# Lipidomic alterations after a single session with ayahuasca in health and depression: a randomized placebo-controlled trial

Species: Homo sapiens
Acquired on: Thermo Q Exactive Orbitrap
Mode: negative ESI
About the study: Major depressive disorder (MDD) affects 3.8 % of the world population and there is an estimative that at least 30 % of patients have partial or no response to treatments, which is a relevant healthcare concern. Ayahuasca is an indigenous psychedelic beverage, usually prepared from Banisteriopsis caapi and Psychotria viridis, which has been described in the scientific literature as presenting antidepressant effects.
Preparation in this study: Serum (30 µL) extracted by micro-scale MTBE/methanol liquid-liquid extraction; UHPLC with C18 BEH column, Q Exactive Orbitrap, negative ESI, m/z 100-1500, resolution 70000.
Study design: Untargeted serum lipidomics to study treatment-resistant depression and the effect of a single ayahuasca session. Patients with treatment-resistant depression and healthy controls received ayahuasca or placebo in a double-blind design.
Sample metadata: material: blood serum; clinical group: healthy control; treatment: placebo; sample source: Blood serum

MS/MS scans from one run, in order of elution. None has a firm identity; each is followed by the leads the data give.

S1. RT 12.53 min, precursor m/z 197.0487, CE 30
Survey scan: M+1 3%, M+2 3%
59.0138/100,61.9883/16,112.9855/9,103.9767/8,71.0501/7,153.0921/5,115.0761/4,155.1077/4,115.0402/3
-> Tentative formulas, best first: C6H13O5S- 0.74. Under C6H13O5S-: assigned ions: 115.0761 C6H11O2-, 71.0501 C4H7O-, 59.0138 C2H3O2-. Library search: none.

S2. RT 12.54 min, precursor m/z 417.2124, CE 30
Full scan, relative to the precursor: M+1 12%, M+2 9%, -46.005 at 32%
59.0138/100 C2H3O2-,417.2101/47 precursor,61.9883/37,87.0089/8 C3H3O3-,97.0658/8 C6H9O-,57.0346/7 C3H5O-,113.0609/6 C6H9O2-,73.0294/6 C3H5O2-,143.0716/6 C7H11O3-,255.2325/5 C16H31O2- loss of C4H2O7,192.9589/5,112.9855/5,99.0454/4 C5H7O2-,289.0527/4,87.0450/3,60.0171/3
-> Ion formula probably C20H33O9-. This spectrum alone may not be enough to confirm it. (p = 0.66)

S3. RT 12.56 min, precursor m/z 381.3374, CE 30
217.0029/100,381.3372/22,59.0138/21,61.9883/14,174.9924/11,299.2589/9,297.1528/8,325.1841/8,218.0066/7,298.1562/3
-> Ion formula probably C24H45O3-. Much of the strong signal is not assigned to this ion. The spectrum may be mixed.
